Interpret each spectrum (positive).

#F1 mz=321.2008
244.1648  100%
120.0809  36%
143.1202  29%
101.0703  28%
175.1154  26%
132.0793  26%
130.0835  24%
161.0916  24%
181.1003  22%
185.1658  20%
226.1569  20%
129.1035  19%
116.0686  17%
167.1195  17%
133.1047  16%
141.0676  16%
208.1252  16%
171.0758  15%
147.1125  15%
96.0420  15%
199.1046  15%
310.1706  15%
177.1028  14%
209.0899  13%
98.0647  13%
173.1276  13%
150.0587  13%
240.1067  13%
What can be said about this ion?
Fragments with one fitting formula: 120.0809 C8H10N+, 101.0703 C4H9N2O+. No confident formula. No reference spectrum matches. RT = 1.0 min

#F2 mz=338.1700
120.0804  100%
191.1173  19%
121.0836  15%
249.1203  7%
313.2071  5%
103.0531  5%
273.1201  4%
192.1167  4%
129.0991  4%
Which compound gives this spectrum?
Tentative composition C16H24N3O5+. RT = 1.0 min.
Candidates for C16H23N3O5 [M+H]+, with the chance of each: Phe-Ala-Thr, CC(NC(=O)C(N)Cc1ccccc1)C(=O)NC(C(=O)O)C(C)O (0.07); Ala-Phe-Thr, CC(N)C(=O)NC(Cc1ccccc1)C(=O)NC(C(=O)O)C(C)O (0.07); Phe-Thr-Ala, CC(NC(=O)C(NC(=O)C(N)Cc1ccccc1)C(C)O)C(=O)O (0.04); COC(=O)C(CO)NC(=O)C(C)NC(=O)C(N)Cc1ccccc1 (in silico) (0.04); not listed (0.78)
Peak assignments: 103.0531 C8H7+; 120.0804 C8H10N+; 191.1173 C11H15N2O+; 249.1203 C13H17N2O3+ (C3H7NO2 lost); 273.1201 C15H17N2O3+ (CH7NO2 lost)

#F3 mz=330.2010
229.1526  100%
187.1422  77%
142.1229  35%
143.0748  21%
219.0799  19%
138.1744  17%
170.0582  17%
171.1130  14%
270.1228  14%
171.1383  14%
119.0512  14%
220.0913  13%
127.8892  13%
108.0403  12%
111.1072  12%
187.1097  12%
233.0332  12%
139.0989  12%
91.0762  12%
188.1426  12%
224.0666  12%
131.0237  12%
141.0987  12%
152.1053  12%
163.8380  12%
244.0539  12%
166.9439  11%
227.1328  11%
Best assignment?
Tentative composition C15H28N3O5+. The call may need more than this one scan. RT = 1.9 min.
Peak assignments: 142.1229 C8H16NO+; 152.1053 C9H14NO+; 170.0582 C11H8NO+; 171.1130 C8H15N2O2+; 171.1383 C10H19O2+; 187.1097 C13H15O+; 187.1422 C9H19N2O2+; 220.0913 C7H14N3O5+; 229.1526 C11H21N2O3+

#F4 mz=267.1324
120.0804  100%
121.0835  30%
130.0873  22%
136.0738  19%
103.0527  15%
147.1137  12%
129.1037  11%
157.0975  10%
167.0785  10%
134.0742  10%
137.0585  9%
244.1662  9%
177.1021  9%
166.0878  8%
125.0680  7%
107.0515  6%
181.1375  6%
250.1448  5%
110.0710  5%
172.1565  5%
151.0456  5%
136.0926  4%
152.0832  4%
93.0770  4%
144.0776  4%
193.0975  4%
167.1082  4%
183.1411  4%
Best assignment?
Likely formula C13H18N2O4 ([M+H]+, ion C13H19N2O4+). This scan alone may not settle the call. RT = 1.0 min.
Peak assignments: 103.0527 C8H7+; 120.0804 C8H10N+; 136.0738 C8H10NO+; 137.0585 C8H9O2+; 157.0975 C7H13N2O2+; 177.1021 C10H13N2O+ (C3H6O3 lost); 193.0975 C10H13N2O2+ (C3H6O2 lost)

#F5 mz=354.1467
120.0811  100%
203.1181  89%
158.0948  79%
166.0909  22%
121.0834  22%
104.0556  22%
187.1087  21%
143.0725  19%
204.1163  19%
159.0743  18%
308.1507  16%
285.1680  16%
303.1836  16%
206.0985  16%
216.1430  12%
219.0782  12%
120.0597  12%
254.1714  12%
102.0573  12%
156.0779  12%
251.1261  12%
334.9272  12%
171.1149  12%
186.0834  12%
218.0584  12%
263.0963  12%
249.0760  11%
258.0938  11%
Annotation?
Tentative composition C16H24N3O4S+. This scan alone may not settle the call. RT = 1.8 min.
Candidates for C16H23N3O4S [M+H]+, with the chance of each: Phe-Met-Gly, CSCCC(NC(=O)C(N)Cc1ccccc1)C(=O)NCC(=O)O (0.24); Met-Phe-Gly, CSCCC(N)C(=O)NC(Cc1ccccc1)C(=O)NCC(=O)O (0.11); Phe-Gly-Met, CSCCC(NC(=O)CNC(=O)C(N)Cc1ccccc1)C(=O)O (0.04); not listed (0.61)
Peak assignments: 120.0811 C8H10N+; 143.0725 C10H9N+•; 158.0948 C11H12N+; 159.0743 C6H11N2O3+; 171.1149 C13H15+; 187.1087 C11H13N3+•; 203.1181 C12H15N2O+; 204.1163 C8H18N3OS+; 206.0985 C12H16NS+; 218.0584 C7H12N3O3S+; 219.0782 C8H15N2O3S+; 251.1261 C14H19O4+; 258.0938 C15H16NOS+ (CH8N2O3 lost); 263.0963 C14H17NO2S+•

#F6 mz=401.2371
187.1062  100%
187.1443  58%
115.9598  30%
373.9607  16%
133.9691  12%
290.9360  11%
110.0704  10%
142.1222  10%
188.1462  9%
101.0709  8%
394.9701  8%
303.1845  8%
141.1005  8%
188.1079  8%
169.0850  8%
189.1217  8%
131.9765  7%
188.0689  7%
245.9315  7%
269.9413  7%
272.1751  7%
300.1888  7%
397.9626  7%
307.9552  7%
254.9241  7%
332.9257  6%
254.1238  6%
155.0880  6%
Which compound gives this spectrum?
Fragments with one fitting formula: 101.0709 C4H9N2O+. No confident formula. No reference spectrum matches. RT = 1.2 min

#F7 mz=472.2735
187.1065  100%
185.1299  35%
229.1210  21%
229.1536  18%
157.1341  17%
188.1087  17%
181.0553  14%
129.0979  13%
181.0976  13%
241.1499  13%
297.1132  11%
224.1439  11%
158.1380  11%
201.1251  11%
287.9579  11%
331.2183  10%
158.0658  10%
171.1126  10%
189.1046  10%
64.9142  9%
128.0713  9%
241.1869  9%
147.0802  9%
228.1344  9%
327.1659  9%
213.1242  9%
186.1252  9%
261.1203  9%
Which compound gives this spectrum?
Likely formula C21H37N5O7 ([M+H]+, ion C21H38N5O7+). This scan alone may not settle the call. RT = 2.0 min.
Peak assignments: 147.0802 C10H11O+; 158.1380 C6H16N5+; 171.1126 C8H15N2O2+; 187.1065 C8H15N2O3+; 229.1210 C15H17O2+; 229.1536 C11H21N2O3+; 241.1499 C7H21N4O5+

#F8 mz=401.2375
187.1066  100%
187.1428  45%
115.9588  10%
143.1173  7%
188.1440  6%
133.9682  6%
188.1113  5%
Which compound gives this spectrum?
Likely formula C18H32N4O6 ([M+H]+, ion C18H33N4O6+). RT = 1.5 min.
Candidates for C18H32N4O6 [M+H]+, with the chance of each: CCC(C)C(NC(=O)C(N)C(C)O)C(=O)N1CCCC1C(=O)NC(C)C(=O)O (in silico) (0.06); CC(C)CC(NC(=O)C(N)C(C)O)C(=O)N1CCCC1C(=O)NC(C)C(=O)O (in silico) (0.03); COC(=O)CNC(=O)C1CCCN1C(=O)C(CC(C)C)NC(=O)C(N)C(C)O (in silico) (0.03); not listed (0.88)
Peak assignments: 143.1173 C7H15N2O+; 187.1066 C8H15N2O3+; 187.1428 C9H19N2O2+

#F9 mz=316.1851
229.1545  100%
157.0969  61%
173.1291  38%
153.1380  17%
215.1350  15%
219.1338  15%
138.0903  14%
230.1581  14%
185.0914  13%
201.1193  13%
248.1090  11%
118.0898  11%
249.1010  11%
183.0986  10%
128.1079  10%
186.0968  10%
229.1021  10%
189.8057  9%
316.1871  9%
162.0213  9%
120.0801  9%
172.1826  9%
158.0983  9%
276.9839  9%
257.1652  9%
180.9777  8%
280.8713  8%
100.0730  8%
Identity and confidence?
Fragments with one fitting formula: 153.1380 C9H17N2+, 120.0801 C8H10N+. No confident formula. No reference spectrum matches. RT = 1.4 min

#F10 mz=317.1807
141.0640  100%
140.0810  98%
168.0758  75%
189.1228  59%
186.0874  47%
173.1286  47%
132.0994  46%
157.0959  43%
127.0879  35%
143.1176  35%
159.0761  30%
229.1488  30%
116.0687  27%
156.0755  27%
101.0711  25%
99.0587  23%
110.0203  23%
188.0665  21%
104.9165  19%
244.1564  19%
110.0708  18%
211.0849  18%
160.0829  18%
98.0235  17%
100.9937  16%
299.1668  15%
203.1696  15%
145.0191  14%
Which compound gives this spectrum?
Tentative formulas, best first: C13H25N4O5+ (80% of fragment height). If right, neutral C13H24N4O5, [M+H]+. If C13H25N4O5+: fragment formulas: 189.1228 C8H17N2O3+, 188.0665 C6H10N3O4+, 173.1286 C8H17N2O2+, 168.0758 C7H10N3O2+, 159.0761 C6H11N2O3+, 157.0959 C7H13N2O2+, 156.0755 C6H10N3O2+, 143.1176 C7H15N2O+, 141.0640 C6H9N2O2+, 140.0810 C6H10N3O+, 110.0708 C5H8N3+, 101.0711 C4H9N2O+, 98.0235 C4H4NO2+. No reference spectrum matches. RT = 1.0 min

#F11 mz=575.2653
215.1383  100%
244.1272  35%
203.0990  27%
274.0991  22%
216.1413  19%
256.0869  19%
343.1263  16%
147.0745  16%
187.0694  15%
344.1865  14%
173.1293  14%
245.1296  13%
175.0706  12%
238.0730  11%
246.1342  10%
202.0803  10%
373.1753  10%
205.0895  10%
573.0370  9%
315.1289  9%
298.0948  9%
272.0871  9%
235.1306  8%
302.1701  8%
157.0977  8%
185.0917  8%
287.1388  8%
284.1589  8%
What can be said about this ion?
Fragments with one fitting formula: 147.0745 C5H11N2O3+. No confident formula. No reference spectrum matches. RT = 0.9 min

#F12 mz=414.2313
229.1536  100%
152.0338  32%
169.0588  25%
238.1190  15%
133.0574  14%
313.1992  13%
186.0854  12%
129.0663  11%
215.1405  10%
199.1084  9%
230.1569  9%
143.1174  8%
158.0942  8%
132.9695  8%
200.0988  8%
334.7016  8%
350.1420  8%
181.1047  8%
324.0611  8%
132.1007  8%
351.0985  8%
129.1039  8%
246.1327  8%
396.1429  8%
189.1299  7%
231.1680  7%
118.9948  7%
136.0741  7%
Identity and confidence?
No confident formula. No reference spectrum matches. RT = 1.2 min

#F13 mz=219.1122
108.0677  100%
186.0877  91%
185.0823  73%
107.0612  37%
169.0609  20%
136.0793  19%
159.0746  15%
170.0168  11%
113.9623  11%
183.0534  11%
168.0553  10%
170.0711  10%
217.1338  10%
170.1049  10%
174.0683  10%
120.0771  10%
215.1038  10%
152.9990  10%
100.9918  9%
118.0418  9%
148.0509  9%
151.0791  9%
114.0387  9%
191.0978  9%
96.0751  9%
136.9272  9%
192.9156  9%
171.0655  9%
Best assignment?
Tentative composition C12H15N2O2+. RT = 1.1 min

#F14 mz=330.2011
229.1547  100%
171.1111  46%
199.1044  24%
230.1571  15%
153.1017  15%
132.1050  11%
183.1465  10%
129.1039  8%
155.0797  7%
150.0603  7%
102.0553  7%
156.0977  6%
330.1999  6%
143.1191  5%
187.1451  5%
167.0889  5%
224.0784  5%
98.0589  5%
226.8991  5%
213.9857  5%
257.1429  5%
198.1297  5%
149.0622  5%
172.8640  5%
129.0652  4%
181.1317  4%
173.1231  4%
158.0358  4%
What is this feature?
Tentative composition C15H28N3O5+. RT = 1.4 min.
Candidates for C15H27N3O5 [M+H]+, with the chance of each: Thr-Pro-Ile, CCC(C)C(NC(=O)C1CCCN1C(=O)C(N)C(C)O)C(=O)O (0.39); Thr-Pro-Leu, CC(C)CC(NC(=O)C1CCCN1C(=O)C(N)C(C)O)C(=O)O (0.06); not listed (0.55)
Peak assignments: 98.0589 C5H8NO+; 102.0553 C4H8NO2+; 129.0652 C5H9N2O2+; 153.1017 C8H13N2O+; 155.0797 C7H11N2O2+; 171.1111 C8H15N2O2+; 181.1317 C10H17N2O+; 229.1547 C11H21N2O3+; 330.1999 precursor

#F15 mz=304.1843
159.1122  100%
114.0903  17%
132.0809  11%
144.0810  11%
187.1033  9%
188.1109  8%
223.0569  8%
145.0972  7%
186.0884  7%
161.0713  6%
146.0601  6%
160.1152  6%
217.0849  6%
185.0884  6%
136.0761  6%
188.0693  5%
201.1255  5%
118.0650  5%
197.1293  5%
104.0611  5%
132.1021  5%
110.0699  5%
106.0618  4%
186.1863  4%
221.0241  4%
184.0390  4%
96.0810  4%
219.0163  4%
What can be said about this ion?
Fragments with one fitting formula: 144.0810 C10H10N+, 132.0809 C9H10N+, 118.0650 C8H8N+. No confident formula. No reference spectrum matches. RT = 1.0 min

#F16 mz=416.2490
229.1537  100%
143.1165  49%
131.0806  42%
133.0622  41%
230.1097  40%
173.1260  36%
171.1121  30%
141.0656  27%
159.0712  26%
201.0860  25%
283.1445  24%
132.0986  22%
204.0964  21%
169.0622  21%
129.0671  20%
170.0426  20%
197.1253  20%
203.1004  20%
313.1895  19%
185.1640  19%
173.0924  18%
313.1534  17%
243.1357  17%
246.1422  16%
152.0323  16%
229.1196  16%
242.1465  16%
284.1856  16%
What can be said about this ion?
No confident formula. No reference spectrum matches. RT = 1.0 min

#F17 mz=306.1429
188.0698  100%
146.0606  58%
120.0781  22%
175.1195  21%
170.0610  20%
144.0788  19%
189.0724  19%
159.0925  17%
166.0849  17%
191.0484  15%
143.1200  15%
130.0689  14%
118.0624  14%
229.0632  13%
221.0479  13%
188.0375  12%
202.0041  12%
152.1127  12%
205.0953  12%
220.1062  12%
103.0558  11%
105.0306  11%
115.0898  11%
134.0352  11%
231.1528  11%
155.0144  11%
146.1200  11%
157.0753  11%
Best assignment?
Tentative composition C15H20N3O4+. This scan alone may not settle the call. RT = 1.8 min

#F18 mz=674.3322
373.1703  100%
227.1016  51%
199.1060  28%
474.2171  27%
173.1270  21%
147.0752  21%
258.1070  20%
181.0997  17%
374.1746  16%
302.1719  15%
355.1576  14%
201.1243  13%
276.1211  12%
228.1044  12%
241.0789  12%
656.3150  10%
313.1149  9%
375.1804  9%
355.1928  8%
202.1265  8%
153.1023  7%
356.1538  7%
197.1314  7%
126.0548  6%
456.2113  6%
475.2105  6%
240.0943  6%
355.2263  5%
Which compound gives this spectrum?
Fragments with one fitting formula: 153.1023 C8H13N2O+, 147.0752 C5H11N2O3+. No confident formula. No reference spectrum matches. RT = 2.1 min

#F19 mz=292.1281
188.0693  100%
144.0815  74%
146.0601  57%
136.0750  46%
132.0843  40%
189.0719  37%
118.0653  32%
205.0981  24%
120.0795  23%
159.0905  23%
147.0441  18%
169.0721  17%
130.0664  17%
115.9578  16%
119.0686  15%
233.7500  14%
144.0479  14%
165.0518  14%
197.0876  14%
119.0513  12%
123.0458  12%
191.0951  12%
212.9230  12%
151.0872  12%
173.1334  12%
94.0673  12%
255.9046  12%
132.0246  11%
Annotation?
Tentative composition C14H18N3O4+. Class: Carboxylic acids and derivatives. RT = 1.5 min.
Candidates for C14H17N3O4 [M+H]+, with the chance of each: NC(CO)C(=O)NC(Cc1c[nH]c2ccccc12)C(=O)O (0.32); CC(NNC(Cc1c[nH]c2ccccc12)C(=O)O)C(=O)O (0.03); not listed (0.65)
Peak assignments: 118.0653 C8H8N+; 120.0795 C8H10N+; 136.0750 C8H10NO+; 146.0601 C9H8NO+; 147.0441 C9H7O2+; 159.0905 C10H11N2+; 165.0518 C7H7N3O2+•; 169.0721 C8H11NO3+•; 188.0693 C11H10NO2+

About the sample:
Source: Homo sapiens
Acquired on: maXis
Preparation in this study: C18 reversed-phase LC-MS/MS, positive polarity, maXis instrument.
Clinical group: inflammatory bowel disease
Material: stool
Method: C18 LC-MS/MS, positive mode, maXis
Data set: IBD Biobank Stool Samples - C18-LC-MS/MS Positive Polarity
MassIVE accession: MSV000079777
